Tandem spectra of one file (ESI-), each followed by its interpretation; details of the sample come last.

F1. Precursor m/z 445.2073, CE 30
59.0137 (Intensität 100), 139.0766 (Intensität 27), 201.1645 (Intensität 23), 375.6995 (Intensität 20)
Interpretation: Ion formula probably C21H33O10-. Confidence 0.64. The spectrum may be mixed. Retention time: 11.4 min.
Fragment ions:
59.0137 = C2H3O2-
139.0766 = C8H11O2-
201.1645 = C15H21-

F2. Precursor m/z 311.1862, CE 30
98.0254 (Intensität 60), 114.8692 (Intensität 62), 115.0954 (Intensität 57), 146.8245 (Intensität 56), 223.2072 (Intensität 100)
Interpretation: Ion formula probably C17H27O5-. The spectrum may be mixed. Retention time: 11.4 min.

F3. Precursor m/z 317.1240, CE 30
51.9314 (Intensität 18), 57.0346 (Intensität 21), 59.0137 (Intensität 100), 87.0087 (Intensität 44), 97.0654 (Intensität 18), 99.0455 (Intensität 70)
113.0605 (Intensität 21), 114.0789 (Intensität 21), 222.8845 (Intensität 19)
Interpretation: Ion formula probably C14H21O8-. Confidence 0.57. The spectrum may be mixed. Retention time: 11.3 min.
Fragment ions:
57.0346 = C3H5O-
59.0137 = C2H3O2-
87.0087 = C3H3O3-
97.0654 = C6H9O-
99.0455 = C5H7O2-
113.0605 = C6H9O2-

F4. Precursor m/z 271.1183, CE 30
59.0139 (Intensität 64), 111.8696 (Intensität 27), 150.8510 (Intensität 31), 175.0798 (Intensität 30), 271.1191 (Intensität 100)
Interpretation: Ion formula probably C13H19O6-. Retention time: 11.4 min.

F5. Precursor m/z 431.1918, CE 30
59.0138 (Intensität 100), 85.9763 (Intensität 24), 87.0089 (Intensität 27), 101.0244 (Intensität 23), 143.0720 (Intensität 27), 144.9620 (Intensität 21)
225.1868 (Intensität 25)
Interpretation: Ion formula probably C20H31O10-. Confidence 0.69. The spectrum may be mixed. Retention time: 11.3 min.
Fragment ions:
59.0138 = C2H3O2-
87.0089 = C3H3O3-
101.0244 = C4H5O3-
143.0720 = C7H11O3-
225.1868 = C14H25O2-

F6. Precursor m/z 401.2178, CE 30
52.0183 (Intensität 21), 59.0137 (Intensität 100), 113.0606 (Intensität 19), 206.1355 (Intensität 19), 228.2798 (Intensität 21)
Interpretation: Ion formula probably C20H33O8-. Confidence 0.67. The spectrum may be mixed. Retention time: 11.4 min.
Fragment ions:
59.0137 = C2H3O2-
113.0606 = C6H9O2-

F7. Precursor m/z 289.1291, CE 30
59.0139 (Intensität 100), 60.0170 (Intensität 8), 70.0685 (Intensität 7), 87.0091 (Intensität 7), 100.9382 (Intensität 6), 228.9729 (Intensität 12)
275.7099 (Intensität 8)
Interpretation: Ion formula probably C13H21O7-. This scan alone may not settle the call. Confidence 0.88. The spectrum may be mixed. Retention time: 11.4 min.
Fragment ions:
59.0139 = C2H3O2-
87.0091 = C3H3O3-

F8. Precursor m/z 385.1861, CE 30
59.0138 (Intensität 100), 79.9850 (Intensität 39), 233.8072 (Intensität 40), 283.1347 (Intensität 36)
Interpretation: Ion formula C19H29O8-; adduct and structure open. This scan alone may not settle the call. Confidence 0.92. The spectrum may be mixed. Retention time: 11.4 min.
Fragment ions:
59.0138 = C2H3O2-
283.1347 = C18H19O3- (loss of CH10O5)

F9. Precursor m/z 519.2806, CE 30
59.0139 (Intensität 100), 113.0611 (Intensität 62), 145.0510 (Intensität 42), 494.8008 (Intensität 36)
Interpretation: Ion formula probably C25H43O11-. Another ion of the same compound would help confirm this. Confidence 0.71. Retention time: 11.3 min.
Fragment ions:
59.0139 = C2H3O2-
113.0611 = C6H9O2-
145.0510 = C6H9O4-

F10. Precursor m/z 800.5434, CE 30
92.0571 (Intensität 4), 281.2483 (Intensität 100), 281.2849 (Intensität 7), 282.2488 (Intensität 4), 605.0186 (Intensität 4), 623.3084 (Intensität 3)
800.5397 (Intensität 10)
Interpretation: Ion formula probably C43H79NO10P-. Confidence 0.66. Retention time: 11.4 min.
Fragment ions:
281.2483 = C18H33O2-
281.2849 = C19H37O-
800.5397 = C43H79NO10P- (precursor)

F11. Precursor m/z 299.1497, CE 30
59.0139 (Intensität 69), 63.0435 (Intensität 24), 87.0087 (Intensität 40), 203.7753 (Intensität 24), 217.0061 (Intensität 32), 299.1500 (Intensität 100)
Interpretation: Ion formula C15H23O6-; adduct and structure open. This scan alone may not settle the call. Confidence 0.97. The spectrum may be mixed. Retention time: 11.4 min.
Fragment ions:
59.0139 = C2H3O2-
87.0087 = C3H3O3-
299.1500 = C15H23O6- (precursor)

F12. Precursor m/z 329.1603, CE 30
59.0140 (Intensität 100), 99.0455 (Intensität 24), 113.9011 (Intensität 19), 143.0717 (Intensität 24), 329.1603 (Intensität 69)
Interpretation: Ion formula probably C16H25O7-. Confidence 0.87. The spectrum may be mixed. Retention time: 11.4 min.
Fragment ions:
59.0140 = C2H3O2-
99.0455 = C5H7O2-
143.0717 = C7H11O3- (loss of C9H14O4)
329.1603 = C16H25O7- (precursor)

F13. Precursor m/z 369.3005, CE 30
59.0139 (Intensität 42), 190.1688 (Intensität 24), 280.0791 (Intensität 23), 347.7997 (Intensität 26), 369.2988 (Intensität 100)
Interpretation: Ion formula C22H41O4-; adduct and structure open. The spectrum may be mixed. Retention time: 11.4 min.

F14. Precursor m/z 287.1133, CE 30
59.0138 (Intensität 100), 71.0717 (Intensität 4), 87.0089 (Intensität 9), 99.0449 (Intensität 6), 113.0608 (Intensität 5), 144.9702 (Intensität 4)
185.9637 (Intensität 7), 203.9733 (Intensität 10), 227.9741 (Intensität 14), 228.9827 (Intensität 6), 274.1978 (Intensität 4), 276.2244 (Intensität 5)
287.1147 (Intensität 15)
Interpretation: Ion formula probably C13H19O7-. Confidence 0.56. The spectrum may be mixed. Retention time: 11.4 min.
Fragment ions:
59.0138 = C2H3O2-
87.0089 = C3H3O3-
99.0449 = C5H7O2- (loss of C8H12O5)
113.0608 = C6H9O2- (loss of C7H10O5)
287.1147 = C13H19O7- (precursor)

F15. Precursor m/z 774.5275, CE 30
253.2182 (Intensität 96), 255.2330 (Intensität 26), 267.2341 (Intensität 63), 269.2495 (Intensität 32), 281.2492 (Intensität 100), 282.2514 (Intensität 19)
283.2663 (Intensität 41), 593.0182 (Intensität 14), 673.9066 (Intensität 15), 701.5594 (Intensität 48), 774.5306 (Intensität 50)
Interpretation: Ion formula probably C41H77NO10P-. Retention time: 11.4 min.

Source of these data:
Organism or sample type: Caenorhabditis elegans
Mass spectrometer: Thermo Orbitrap ID-X Tribrid
Method: negative mode lipidomics, C18
Material: whole worms (day 1 adults)
Genotype: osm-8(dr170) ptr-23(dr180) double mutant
Time: day 1 adult
Medium: NGM plates with OP50, 51 mM NaCl
Sample: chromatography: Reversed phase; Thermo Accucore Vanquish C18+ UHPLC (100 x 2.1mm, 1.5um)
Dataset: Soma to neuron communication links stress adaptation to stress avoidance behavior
